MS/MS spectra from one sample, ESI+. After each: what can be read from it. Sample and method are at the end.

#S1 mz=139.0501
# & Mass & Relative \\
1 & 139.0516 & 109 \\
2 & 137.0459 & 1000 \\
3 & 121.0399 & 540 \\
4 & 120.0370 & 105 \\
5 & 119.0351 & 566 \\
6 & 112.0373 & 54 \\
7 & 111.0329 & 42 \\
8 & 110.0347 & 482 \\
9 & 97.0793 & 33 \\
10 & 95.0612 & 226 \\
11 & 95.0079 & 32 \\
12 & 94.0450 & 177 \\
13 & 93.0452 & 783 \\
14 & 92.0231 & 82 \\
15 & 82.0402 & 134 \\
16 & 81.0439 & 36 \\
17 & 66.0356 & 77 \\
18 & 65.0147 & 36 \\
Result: Likely Urocanic acid, O=C(O)C=Cc1cnc[nH]1 (C6H6N2O2, [M+H]+). Retention time: 0.3 min.

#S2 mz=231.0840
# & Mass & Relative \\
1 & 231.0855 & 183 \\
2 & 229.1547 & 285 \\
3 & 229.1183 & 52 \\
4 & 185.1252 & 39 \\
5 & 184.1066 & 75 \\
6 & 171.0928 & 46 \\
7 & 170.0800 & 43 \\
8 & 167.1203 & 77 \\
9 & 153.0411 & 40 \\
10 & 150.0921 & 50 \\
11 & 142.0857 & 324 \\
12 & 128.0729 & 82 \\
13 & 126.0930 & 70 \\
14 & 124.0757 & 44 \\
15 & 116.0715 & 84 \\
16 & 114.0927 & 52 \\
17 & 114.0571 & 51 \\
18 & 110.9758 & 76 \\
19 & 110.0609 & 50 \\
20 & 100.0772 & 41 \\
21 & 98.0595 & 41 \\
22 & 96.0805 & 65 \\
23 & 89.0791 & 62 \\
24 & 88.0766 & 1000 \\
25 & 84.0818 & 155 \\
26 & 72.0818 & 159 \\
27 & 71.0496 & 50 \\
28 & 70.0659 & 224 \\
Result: Low-mass fragments fit 96.0805 C6H10N+, 71.0496 C4H7O+. Retention time: 0.3 min.

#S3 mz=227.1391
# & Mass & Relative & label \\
1 & 227.1384 & 120 & C11H19N2O3+ precursor \\
2 & 225.1174 & 29 &  \\
3 & 184.1075 & 31 &  \\
4 & 181.0961 & 38 &  \\
5 & 170.0827 & 49 &  \\
6 & 167.0696 & 55 & C9H11O3+ (C2H8N2 lost) \\
7 & 153.1029 & 27 &  \\
8 & 149.0550 & 30 &  \\
9 & 142.0865 & 349 & C7H12NO2+ (C4H7NO lost) \\
10 & 139.0842 & 29 &  \\
11 & 139.0510 & 63 & C6H7N2O2+ (C5H12O lost) \\
12 & 138.0556 & 69 & C7H8NO2+ (C4H11NO lost) \\
13 & 126.0566 & 26 &  \\
14 & 124.0748 & 43 & C7H10NO+ \\
15 & 121.0380 & 35 &  \\
16 & 114.0571 & 51 &  \\
17 & 113.0697 & 29 &  \\
18 & 110.9750 & 74 &  \\
19 & 98.9748 & 32 &  \\
20 & 93.0693 & 36 &  \\
21 & 85.0837 & 31 &  \\
22 & 84.0815 & 1000 & C5H10N+ \\
23 & 82.0663 & 47 &  \\
24 & 69.0348 & 28 &  \\
Result: Ion C11H19N2O3+, likely [M+H]+ of C11H18N2O3; structure open. Likely class: Carboxylic acids and derivatives. Confidence 0.83. Retention time: 0.4 min.

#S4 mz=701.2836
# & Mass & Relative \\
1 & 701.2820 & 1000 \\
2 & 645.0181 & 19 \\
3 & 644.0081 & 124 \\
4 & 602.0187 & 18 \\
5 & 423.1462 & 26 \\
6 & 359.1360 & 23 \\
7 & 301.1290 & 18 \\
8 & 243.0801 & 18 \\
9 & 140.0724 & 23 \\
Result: Tentative composition C27H50NaO19+. This ion alone may not settle the call. Retention time: 3.0 min.

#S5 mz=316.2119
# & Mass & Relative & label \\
1 & 316.2115 & 150 & C16H30NO5+ precursor \\
2 & 209.0086 & 34 &  \\
3 & 177.0535 & 29 &  \\
4 & 172.0274 & 38 &  \\
5 & 167.0001 & 28 &  \\
6 & 163.0391 & 37 &  \\
7 & 151.0388 & 25 &  \\
8 & 149.0573 & 28 &  \\
9 & 129.0235 & 28 &  \\
10 & 128.1076 & 101 & C7H14NO+ \\
11 & 124.1207 & 58 &  \\
12 & 123.1178 & 347 & C9H15+ \\
13 & 123.0453 & 25 &  \\
14 & 115.0392 & 87 & C5H7O3+ \\
15 & 103.0979 & 50 &  \\
16 & 102.0914 & 1000 & C5H12NO+ \\
17 & 95.0872 & 27 &  \\
18 & 84.0813 & 34 &  \\
19 & 81.0705 & 64 & C6H9+ \\
Result: Ion C16H30NO5+, likely [M+H]+ of C16H29NO5; structure open. This scan alone may not settle the call. Confidence 0.83. Retention time: 3.0 min.
Chance of each structure for C16H29NO5 [M+H]+: COC(=O)CCC(=O)OCCN1C(C)(C)CC(O)CC1(C)C, p=17% | COC(=O)CCC(=O)OC1CC(C)(C)N(CCO)C(C)(C)C1 (in silico), p=4% | other, p=79%

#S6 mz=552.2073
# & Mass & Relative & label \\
1 & 350.1229 & 44 & C17H20NO7+ \\
2 & 304.0903 & 179 &  \\
3 & 303.0865 & 1000 & C16H15O6+ \\
4 & 285.0762 & 21 &  \\
5 & 269.0979 & 30 &  \\
6 & 240.0776 & 28 &  \\
7 & 193.0492 & 23 &  \\
8 & 181.0507 & 22 &  \\
9 & 151.0388 & 191 & C8H7O3+ \\
10 & 123.0431 & 24 &  \\
Result: Tentative composition C26H34NO12+. Confidence 0.83. Retention time: 3.1 min.

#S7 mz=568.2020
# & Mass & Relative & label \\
1 & 540.0050 & 39 &  \\
2 & 523.1401 & 94 &  \\
3 & 519.1263 & 52 &  \\
4 & 517.1245 & 43 &  \\
5 & 503.1678 & 44 &  \\
6 & 502.1603 & 130 &  \\
7 & 501.1558 & 692 &  \\
8 & 427.0994 & 38 &  \\
9 & 404.0971 & 33 &  \\
10 & 403.0905 & 40 &  \\
11 & 385.0775 & 46 & C16H17O11+ \\
12 & 317.1000 & 61 &  \\
13 & 316.0886 & 244 &  \\
14 & 315.0870 & 1000 & C17H15O6+ \\
15 & 313.0586 & 47 &  \\
16 & 297.0756 & 128 & C17H13O5+ \\
17 & 219.0165 & 45 &  \\
18 & 217.0874 & 32 &  \\
19 & 205.0497 & 105 & C11H9O4+ \\
20 & 201.0110 & 40 &  \\
21 & 185.0828 & 98 &  \\
22 & 170.9975 & 36 &  \\
23 & 165.0553 & 37 &  \\
24 & 163.0388 & 125 & C9H7O3+ \\
25 & 158.9972 & 47 &  \\
26 & 153.0522 & 57 &  \\
27 & 140.9841 & 32 &  \\
28 & 123.0426 & 67 &  \\
Result: Tentative composition C26H34NO13+. Confidence 0.70. Retention time: 3.1 min.

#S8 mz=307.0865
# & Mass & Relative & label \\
1 & 307.0863 & 718 & C13H15N4O3S+ precursor \\
2 & 242.1103 & 86 &  \\
3 & 241.1092 & 771 & C13H13N4O+ (H2O2S lost) \\
4 & 214.1095 & 56 &  \\
5 & 213.1138 & 236 & C12H13N4+ (CH2O3S lost) \\
6 & 212.1058 & 39 &  \\
7 & 204.0435 & 550 & C6H10N3O3S+ \\
8 & 187.0325 & 37 &  \\
9 & 186.0333 & 445 & C6H8N3O2S+ from *S(=O)(=O)Nc1nc(C)cc(C)n1 \\
10 & 185.0090 & 32 &  \\
11 & 184.0061 & 605 & C7H6NO3S+ from *S(=O)(=O)c1ccc(NC=O)cc1 \\
12 & 149.0540 & 41 &  \\
13 & 148.0506 & 398 & C7H6N3O+ \\
14 & 138.0556 & 64 & C7H8NO2+ \\
15 & 136.0399 & 348 & C7H6NO2+ \\
16 & 125.0897 & 63 &  \\
17 & 125.0709 & 57 & C6H9N2O+ \\
18 & 124.0872 & 1000 & C6H10N3+ from *Nc1nc(C)cc(C)n1 \\
19 & 123.0789 & 712 & C6H9N3+• \\
20 & 122.0712 & 185 & C6H8N3+ from *Nc1nc(C)cc(C)n1 \\
21 & 121.0476 & 58 &  \\
22 & 120.0450 & 578 & C7H6NO+ from *c1ccc(NC=O)cc1 \\
23 & 108.0451 & 168 & C6H6NO+ \\
24 & 96.0686 & 185 &  \\
25 & 95.0608 & 84 & C5H7N2+ \\
26 & 93.0336 & 214 & C6H5O+ \\
27 & 92.0501 & 61 & C6H6N+ \\
28 & 65.0397 & 103 &  \\
Result: Likely Cc1cc(C)nc(NS(=O)(=O)c2ccc(NC=O)cc2)n1 (C13H14N4O3S, [M+H]+). Likely class: Benzene and substituted derivatives. Confidence 0.72. Retention time: 3.3 min.
Chance of each structure for C13H14N4O3S [M+H]+: Cc1cc(C)nc(NS(=O)(=O)c2ccc(NC=O)cc2)n1, p=72% | other, p=28%

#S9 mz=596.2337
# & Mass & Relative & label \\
1 & 579.2181 & 37 &  \\
2 & 417.1711 & 41 & C26H25O5+ \\
3 & 403.1542 & 35 &  \\
4 & 317.0929 & 43 &  \\
5 & 316.0895 & 213 &  \\
6 & 315.0860 & 1000 & C17H15O6+ \\
7 & 309.1655 & 36 &  \\
8 & 301.0685 & 21 &  \\
9 & 297.0744 & 113 &  \\
10 & 205.0498 & 94 & C11H9O4+ \\
11 & 175.0396 & 20 &  \\
12 & 163.0397 & 27 &  \\
13 & 123.0436 & 42 & C7H7O2+ \\
Result: Tentative composition C28H38NO13+. Confidence 0.70. Retention time: 3.3 min.

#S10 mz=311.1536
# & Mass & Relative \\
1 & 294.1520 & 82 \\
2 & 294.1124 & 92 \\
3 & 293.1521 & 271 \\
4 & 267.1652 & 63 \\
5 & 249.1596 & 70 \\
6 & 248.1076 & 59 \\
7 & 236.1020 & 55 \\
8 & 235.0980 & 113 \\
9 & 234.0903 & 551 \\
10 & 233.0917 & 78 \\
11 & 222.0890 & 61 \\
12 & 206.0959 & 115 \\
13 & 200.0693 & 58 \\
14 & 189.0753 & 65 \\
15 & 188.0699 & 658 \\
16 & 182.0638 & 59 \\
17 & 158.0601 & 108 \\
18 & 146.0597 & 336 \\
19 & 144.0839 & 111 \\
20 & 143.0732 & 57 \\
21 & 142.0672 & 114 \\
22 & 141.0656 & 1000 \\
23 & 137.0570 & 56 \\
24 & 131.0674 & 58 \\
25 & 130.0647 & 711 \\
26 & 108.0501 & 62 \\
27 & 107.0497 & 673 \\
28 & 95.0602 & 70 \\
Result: Low-mass fragments fit 141.0656 C6H9N2O2+, 130.0647 C9H8N+, 107.0497 C7H7O+, 95.0602 C5H7N2+. Retention time: 3.6 min.

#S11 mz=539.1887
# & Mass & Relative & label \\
1 & 539.1889 & 1000 & C27H32NaO10+ precursor \\
2 & 379.1969 & 55 &  \\
3 & 329.0816 & 74 &  \\
4 & 309.1315 & 67 & C14H22NaO6+ \\
5 & 273.1108 & 61 & C14H18NaO4+ \\
6 & 181.0497 & 149 & C9H9O4+ \\
7 & 175.0366 & 162 & C8H8NaO3+ \\
8 & 120.0829 & 60 &  \\
Result: Tentative composition C27H32NaO10+. Confidence 0.50. Retention time: 3.6 min.

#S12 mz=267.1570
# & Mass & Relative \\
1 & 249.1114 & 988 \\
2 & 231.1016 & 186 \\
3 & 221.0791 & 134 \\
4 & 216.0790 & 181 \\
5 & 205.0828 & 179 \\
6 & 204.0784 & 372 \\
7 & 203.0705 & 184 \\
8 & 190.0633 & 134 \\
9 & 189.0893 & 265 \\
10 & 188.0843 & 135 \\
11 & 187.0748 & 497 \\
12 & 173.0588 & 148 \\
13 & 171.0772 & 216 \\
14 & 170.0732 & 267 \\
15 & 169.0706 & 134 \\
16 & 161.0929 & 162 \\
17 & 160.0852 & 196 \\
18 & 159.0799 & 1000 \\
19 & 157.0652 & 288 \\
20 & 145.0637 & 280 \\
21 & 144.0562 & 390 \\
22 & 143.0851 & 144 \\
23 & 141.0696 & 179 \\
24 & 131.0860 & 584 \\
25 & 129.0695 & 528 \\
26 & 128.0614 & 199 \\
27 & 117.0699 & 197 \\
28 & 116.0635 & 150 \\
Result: Tentative composition C13H24NaO4+. This scan alone may not settle the call. Retention time: 3.7 min.

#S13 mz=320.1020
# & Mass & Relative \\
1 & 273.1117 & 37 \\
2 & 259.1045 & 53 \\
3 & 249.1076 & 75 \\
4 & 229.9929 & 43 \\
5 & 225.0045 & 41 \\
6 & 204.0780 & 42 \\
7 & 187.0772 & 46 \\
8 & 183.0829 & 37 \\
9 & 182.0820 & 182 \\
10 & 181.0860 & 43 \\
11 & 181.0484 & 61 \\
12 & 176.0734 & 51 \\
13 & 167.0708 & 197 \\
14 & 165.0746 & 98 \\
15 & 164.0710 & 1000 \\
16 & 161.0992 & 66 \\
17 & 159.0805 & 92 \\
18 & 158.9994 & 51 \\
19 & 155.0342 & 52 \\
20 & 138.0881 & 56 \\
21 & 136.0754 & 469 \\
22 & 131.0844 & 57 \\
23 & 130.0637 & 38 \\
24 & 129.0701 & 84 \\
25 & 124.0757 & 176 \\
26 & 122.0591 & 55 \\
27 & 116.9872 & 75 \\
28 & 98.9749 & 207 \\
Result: Low-mass fragments fit 167.0708 C9H11O3+, 155.0342 C7H7O4+, 136.0754 C8H10NO+, 129.0701 C10H9+, 124.0757 C7H10NO+. Retention time: 3.7 min.

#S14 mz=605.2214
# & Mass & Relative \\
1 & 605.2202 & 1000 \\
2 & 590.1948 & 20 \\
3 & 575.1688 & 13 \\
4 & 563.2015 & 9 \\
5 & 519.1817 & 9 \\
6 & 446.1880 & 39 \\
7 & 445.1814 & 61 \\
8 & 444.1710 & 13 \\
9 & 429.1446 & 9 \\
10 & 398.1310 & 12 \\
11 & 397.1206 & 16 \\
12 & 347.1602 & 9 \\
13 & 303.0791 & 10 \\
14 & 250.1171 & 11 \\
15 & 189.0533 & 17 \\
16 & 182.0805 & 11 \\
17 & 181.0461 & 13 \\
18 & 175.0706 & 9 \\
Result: The ion is C28H38NaO13+. This scan alone may not settle the call. Retention time: 3.7 min.

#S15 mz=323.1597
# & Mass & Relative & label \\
1 & 182.0813 & 111 & C9H12NO3+ \\
2 & 165.0735 & 88 &  \\
3 & 164.0705 & 1000 & C9H10NO2+ \\
4 & 137.0805 & 40 &  \\
5 & 136.0760 & 348 & C8H10NO+ \\
6 & 124.0756 & 194 & C7H10NO+ \\
Result: Tentative composition C16H23N2O5+. Confidence 0.51. Retention time: 3.7 min.

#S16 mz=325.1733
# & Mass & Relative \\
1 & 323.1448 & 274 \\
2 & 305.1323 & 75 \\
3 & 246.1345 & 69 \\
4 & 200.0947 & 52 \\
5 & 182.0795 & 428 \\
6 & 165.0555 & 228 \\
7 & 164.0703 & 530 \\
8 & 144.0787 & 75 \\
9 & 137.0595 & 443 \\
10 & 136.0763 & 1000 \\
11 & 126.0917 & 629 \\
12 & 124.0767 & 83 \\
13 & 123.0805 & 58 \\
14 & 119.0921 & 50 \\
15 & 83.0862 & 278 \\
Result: Low-mass fragments fit 126.0917 C7H12NO+, 123.0805 C8H11O+, 83.0862 C6H11+. Retention time: 3.8 min.

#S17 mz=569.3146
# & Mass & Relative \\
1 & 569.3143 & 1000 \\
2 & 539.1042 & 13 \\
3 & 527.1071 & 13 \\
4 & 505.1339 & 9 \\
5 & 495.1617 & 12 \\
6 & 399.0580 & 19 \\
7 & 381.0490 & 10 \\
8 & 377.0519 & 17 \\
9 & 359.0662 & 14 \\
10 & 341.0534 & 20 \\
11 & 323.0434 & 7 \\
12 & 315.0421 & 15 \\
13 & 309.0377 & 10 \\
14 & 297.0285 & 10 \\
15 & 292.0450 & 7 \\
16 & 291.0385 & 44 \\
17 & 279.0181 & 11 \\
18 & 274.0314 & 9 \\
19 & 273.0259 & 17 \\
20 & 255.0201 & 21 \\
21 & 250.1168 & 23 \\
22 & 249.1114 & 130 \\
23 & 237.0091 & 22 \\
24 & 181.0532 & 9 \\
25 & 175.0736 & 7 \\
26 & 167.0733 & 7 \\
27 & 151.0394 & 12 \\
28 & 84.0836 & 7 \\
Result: The ion is C24H50NaO13+. This ion alone may not settle the call. Retention time: 3.9 min.

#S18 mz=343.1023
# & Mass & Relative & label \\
1 & 341.1910 & 107 &  \\
2 & 285.1113 & 46 &  \\
3 & 267.1588 & 68 &  \\
4 & 245.0666 & 50 & C10H13O7+ (C5H6O2 lost) \\
5 & 240.1988 & 40 &  \\
6 & 225.1078 & 50 &  \\
7 & 208.0262 & 59 &  \\
8 & 205.1163 & 42 &  \\
9 & 182.0536 & 126 &  \\
10 & 181.0495 & 1000 & C9H9O4+ \\
11 & 168.0810 & 41 &  \\
12 & 155.0683 & 89 &  \\
13 & 153.0587 & 91 &  \\
14 & 147.1153 & 44 &  \\
15 & 144.1004 & 41 &  \\
16 & 141.0489 & 42 &  \\
17 & 140.0487 & 108 &  \\
18 & 123.0820 & 42 &  \\
19 & 97.0631 & 40 &  \\
20 & 97.0268 & 50 &  \\
Result: Ion C15H19O9+, likely [M+H-H2O]+ of C15H20O10; structure open. This scan alone may not settle the call. Confidence 0.76. Retention time: 3.9 min.
Chance of each structure for C15H20O10 [M+H-H2O]+: COc1cc(C(=O)OCC2OC(O)C(O)C(O)C2O)cc(OC)c1O, p=41% | Benzoic acid + 1O, 2MeO, O-Hex, COc1cc(C(=O)OC2OC(CO)C(O)C(O)C2O)cc(OC)c1O, p=7% | COc1cc(C(=O)OC2C(O)OC(CO)C(O)C2O)cc(OC)c1O, p=3% | other, p=49%

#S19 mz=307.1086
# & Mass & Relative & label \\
1 & 307.1071 & 229 & C18H15N2O3+ precursor \\
2 & 291.1688 & 43 &  \\
3 & 263.1118 & 21 &  \\
4 & 262.1065 & 182 &  \\
5 & 261.1027 & 1000 & C17H13N2O+ (CH2O2 lost) \\
6 & 248.0913 & 27 &  \\
7 & 192.9827 & 25 &  \\
8 & 188.0688 & 30 &  \\
9 & 181.0507 & 81 &  \\
10 & 166.0858 & 77 &  \\
11 & 165.0735 & 25 &  \\
12 & 164.0709 & 831 & C9H10NO2+ \\
13 & 163.1001 & 20 &  \\
14 & 152.0712 & 98 & C8H10NO2+ \\
15 & 147.0467 & 21 &  \\
16 & 146.0596 & 31 &  \\
17 & 143.0119 & 24 &  \\
18 & 142.0644 & 48 & C10H8N+ \\
19 & 139.0927 & 29 &  \\
20 & 138.0915 & 459 &  \\
21 & 137.0785 & 65 &  \\
22 & 136.0758 & 559 & C8H10NO+ \\
23 & 133.1003 & 31 &  \\
24 & 126.0910 & 126 &  \\
25 & 124.0749 & 129 &  \\
26 & 123.0651 & 40 &  \\
27 & 122.0599 & 44 & C7H8NO+ \\
28 & 83.0865 & 25 &  \\
Result: Ion C18H15N2O3+, likely [M+H]+ of C18H14N2O3; structure open. Confidence 0.83. Retention time: 4.0 min.

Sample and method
Organism or sample type: Homo sapiens
MS platform: maXis
Study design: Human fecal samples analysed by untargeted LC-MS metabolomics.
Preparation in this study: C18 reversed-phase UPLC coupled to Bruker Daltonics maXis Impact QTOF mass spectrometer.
Material: feces
Method: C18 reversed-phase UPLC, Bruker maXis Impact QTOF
Study: ONR - Human- QTOF
Tags: human, fecal
